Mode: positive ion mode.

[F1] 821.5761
Major (above 30% of base peak): m/z 184.0751 [C12H10NO+]
Moderate (10-30%): m/z 103.0789, 133.0899, 177.1136, 191.1316, 756.5511, 757.5488 [C41H78N2O8P+ (loss of C5H4)], 810.6088
Minor (below 10%): m/z 145.1245, 147.1050, 185.0797, 257.1338, 774.5106, 811.5953
Call: Ion C46H82N2O8P+, likely [M+NH4]+ of C46H78NO8P; structure open. Likely class: Glycerophospholipids. Observed at 570 s.

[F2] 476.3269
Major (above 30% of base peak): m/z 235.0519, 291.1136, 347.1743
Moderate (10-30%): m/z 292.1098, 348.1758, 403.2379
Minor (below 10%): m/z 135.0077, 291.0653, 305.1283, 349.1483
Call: Ion formula probably C28H47NO3P+. This scan alone may not settle the call. Observed at 579 s.

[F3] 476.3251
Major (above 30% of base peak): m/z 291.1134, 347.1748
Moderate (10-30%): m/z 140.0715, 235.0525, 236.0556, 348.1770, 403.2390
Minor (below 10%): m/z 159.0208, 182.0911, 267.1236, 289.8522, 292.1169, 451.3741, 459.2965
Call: Ion formula probably C28H47NO3P+. This scan alone may not settle the call. Observed at 582 s.

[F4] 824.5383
Major (above 30% of base peak): m/z 184.0746 [C5H15NO4P+], 756.5583
Moderate (10-30%): m/z 213.1116 [C11H17O4+], 757.5554
Minor (below 10%): m/z 103.0805, 145.1255, 146.9845 [C4H4O4P+], 195.1070, 205.1418, 303.1967 [C19H27O3+], 697.4700, 698.4883, 822.5502, 822.5897
Call: Ion formula probably C45H79NO10P+. Likely class: Glycerophospholipids. Observed at 587 s.

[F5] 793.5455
Major (above 30% of base peak): m/z 184.0744 [C5H15NO4P+], 649.5220
Moderate (10-30%): m/z 146.9847 [C4H4O4P+], 164.0112 [C4H7NO4P+], 177.1185, 213.1081, 347.1774, 403.2327, 650.5155
Minor (below 10%): m/z 133.0875, 145.1230 [C8H17O2+], 147.1072, 354.2840, 733.5009
Call: Ion formula probably C44H78N2O8P+. Observed at 589 s.

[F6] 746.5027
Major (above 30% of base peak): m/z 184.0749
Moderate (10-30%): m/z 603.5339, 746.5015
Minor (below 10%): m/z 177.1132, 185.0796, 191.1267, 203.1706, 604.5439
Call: Ion formula probably C41H74NNaO7P+. Another ion of the same compound would help confirm this. Observed at 590 s.

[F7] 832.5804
Major (above 30% of base peak): m/z 146.9829 [C2H5NaO4P+], 184.0736, 649.5148, 650.5236 [C37H74NNaO4P+], 773.5061, 774.5080, 832.5859 [precursor]
Minor (below 10%): m/z 147.9891, 177.1155 [C11H15NO+•], 191.1240, 199.0893, 627.5352, 651.5157, 652.5980
Call: Ion formula probably C46H84NNaO8P+. Likely class: Glycerophospholipids. Observed at 593 s.

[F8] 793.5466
Major (above 30% of base peak): m/z 184.0740 [C5H15NO4P+]
Moderate (10-30%): m/z 133.0875, 146.9835 [C4H4O4P+], 177.1160, 191.1277 [C9H19O4+], 213.1072, 339.2812, 649.5170, 650.5175 [C42H68NO4+]
Minor (below 10%): m/z 147.1031, 653.5408, 655.5613, 725.5420, 725.5667
Call: Ion formula probably C44H78N2O8P+. This scan alone may not settle the call. Observed at 594 s.

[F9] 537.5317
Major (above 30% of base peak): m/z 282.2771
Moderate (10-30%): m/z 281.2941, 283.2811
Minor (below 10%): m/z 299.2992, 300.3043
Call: The ion is C34H69N2O2+. This scan alone may not settle the call. Observed at 604 s.

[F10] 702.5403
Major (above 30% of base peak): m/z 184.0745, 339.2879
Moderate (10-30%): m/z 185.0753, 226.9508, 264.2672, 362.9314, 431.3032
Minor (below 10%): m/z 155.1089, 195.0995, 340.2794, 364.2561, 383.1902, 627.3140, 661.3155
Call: Ion formula probably C39H77NO7P+. This scan alone may not settle the call. Observed at 632 s.

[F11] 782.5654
Major (above 30% of base peak): m/z 146.9837 [C4H4O4P+], 184.0754 [C12H10NO+], 782.5684 [precursor]
Moderate (10-30%): m/z 577.5170 [C35H70NaO4+], 599.4937, 600.5012, 723.4924 [C39H73NaO8P+ (loss of C3H9N)]
Minor (below 10%): m/z 165.0013, 226.9506, 237.1144, 253.1267, 601.5104, 724.4856
Call: Ion C42H82NNaO8P+, likely [M+Na]+ of C42H82NO8P; structure open. Likely class: Glycerophospholipids. Observed at 665 s.

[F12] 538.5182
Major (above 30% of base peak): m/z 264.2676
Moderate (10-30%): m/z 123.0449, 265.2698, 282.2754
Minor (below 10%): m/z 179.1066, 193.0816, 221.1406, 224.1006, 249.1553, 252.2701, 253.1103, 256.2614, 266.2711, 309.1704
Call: The ion is C34H68NO3+. This scan alone may not settle the call. Observed at 714 s.

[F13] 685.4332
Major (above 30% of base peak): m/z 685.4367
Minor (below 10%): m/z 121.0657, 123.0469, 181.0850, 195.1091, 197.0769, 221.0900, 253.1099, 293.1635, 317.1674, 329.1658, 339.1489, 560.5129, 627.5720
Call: The ion is C42H63NaO4P+. Another ion of the same compound would help confirm this. Observed at 715 s.

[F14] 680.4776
Major (above 30% of base peak): m/z 495.2625, 551.3313 [C34H48O4P+], 552.3309, 607.3942 [C38H56O4P+ (loss of C4H11N)], 608.4006 [C38H57O4P+•], 663.4521 [C42H64O4P+ (loss of NH3)]
Moderate (10-30%): m/z 439.2084, 496.2673, 497.2725, 664.4539
Minor (below 10%): m/z 237.1031, 337.1671, 495.2076, 609.3983
Call: Ion formula probably C42H67NO4P+. Likely class: Organic phosphoric acids and derivatives. Observed at 717 s.

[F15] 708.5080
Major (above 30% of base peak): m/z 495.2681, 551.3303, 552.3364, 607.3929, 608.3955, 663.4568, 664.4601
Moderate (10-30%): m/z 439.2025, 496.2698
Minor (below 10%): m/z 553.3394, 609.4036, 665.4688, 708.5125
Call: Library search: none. Candidate ion formulas, none certain: C44H71NO4P+ 0.15. Mass differences fit C2H7N to 663.4568. Observed at 720 s.

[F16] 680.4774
Major (above 30% of base peak): m/z 495.2661 [C30H40O4P+], 551.3310 [C34H48O4P+], 552.3340, 607.3931 [C38H56O4P+ (loss of C4H11N)], 663.4526 [C42H64O4P+ (loss of NH3)]
Moderate (10-30%): m/z 439.2061, 496.2686, 608.3952, 664.4554
Minor (below 10%): m/z 495.1955, 497.2677, 553.3361, 609.3964, 665.4655
Call: [M+NH4]+ of C42H63O4P, probably Tris(2,4-di-tert-butylphenyl)phosphate, CC(C)(C)c1ccc(OP(=O)(Oc2ccc(C(C)(C)C)cc2C(C)(C)C)Oc2ccc(C(C)(C)C)cc2C(C)(C)C)c(C(C)(C)C)c1. Likely class: Organic phosphoric acids and derivatives. Observed at 720 s.
Ranked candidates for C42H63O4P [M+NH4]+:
Tris(2,4-di-tert-butylphenyl)phosphate, CC(C)(C)c1ccc(OP(=O)(Oc2ccc(C(C)(C)C)cc2C(C)(C)C)Oc2ccc(C(C)(C)C)cc2C(C)(C)C)c(C(C)(C)C)c1 0.80
not listed 0.20

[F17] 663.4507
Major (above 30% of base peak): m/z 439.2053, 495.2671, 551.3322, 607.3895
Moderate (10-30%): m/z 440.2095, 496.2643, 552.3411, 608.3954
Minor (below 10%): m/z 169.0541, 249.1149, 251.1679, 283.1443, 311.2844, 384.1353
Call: [M+H]+ of C42H63O4P, probably Tris(2,4-di-tert-butylphenyl)phosphate, CC(C)(C)c1ccc(OP(=O)(Oc2ccc(C(C)(C)C)cc2C(C)(C)C)Oc2ccc(C(C)(C)C)cc2C(C)(C)C)c(C(C)(C)C)c1. Observed at 722 s.

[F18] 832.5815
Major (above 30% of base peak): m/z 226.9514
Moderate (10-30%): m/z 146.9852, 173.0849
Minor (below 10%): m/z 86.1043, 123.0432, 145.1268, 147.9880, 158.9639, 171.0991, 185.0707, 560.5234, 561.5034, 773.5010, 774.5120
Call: Ion formula probably C46H84NNaO8P+. Another ion of the same compound would help confirm this. Much of the strong signal is not assigned to this ion. Observed at 726 s.

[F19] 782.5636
Major (above 30% of base peak): m/z 146.9834, 184.0742, 599.4979, 723.4918, 782.5654
Moderate (10-30%): m/z 577.5178, 600.4960 [C36H67NNaO4+], 724.5016
Minor (below 10%): m/z 86.1003, 164.0115, 164.9962, 467.2559 [C23H41NaO6P+], 578.5125 [C34H69NNaO4+], 601.5018
Call: The ion is C42H82NNaO8P+. Likely class: Glycerophospholipids. Observed at 787 s.

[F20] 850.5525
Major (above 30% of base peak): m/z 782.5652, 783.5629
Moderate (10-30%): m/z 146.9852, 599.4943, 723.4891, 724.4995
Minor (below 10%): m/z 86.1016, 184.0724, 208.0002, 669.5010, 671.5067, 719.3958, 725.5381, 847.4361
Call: Ion formula probably C45H82NNaO10P+. Another ion of the same compound would help confirm this. Observed at 791 s.

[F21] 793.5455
Major (above 30% of base peak): m/z 184.0729 [C5H15NO4P+]
Moderate (10-30%): m/z 146.9815, 649.5135, 651.5146, 666.4756, 725.5562, 726.5596, 735.4547
Minor (below 10%): m/z 159.1345, 164.0102 [C4H7NO4P+], 542.4874, 613.4786, 737.4799, 782.5561
Call: Ion C44H78N2O8P+, likely [M+NH4]+ of C44H74NO8P; structure open. Likely class: Glycerophospholipids. Observed at 793 s.

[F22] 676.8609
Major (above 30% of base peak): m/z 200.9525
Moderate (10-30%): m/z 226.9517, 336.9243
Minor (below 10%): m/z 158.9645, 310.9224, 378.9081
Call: Likely inorganic or metal-containing ion. Observed at 797 s.

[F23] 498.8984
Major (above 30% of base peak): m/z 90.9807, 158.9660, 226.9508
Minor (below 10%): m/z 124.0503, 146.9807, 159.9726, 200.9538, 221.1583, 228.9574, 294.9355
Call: Likely inorganic or metal-containing ion. Observed at 797 s.

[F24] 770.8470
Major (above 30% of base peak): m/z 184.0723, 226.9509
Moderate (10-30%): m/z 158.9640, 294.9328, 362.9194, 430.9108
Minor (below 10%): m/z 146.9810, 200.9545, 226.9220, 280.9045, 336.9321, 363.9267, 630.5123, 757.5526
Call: Reads as salt cluster ion (C11H7O18F6Na10+). This scan alone may not settle the call. Observed at 799 s.

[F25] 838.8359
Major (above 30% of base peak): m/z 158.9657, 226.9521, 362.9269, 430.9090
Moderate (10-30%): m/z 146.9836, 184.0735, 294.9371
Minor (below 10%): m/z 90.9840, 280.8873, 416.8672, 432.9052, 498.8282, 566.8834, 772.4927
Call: Reads as salt cluster ion (C12H12O24Na13+). Observed at 799 s.

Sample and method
Organism or sample type: Mus musculus
Acquired on: maXis 4G
Material: gallbladder
Extract: methanol-water (7:3)
Treatment: PLT bile acid gavage
Data set: Bile acids gavage experiment
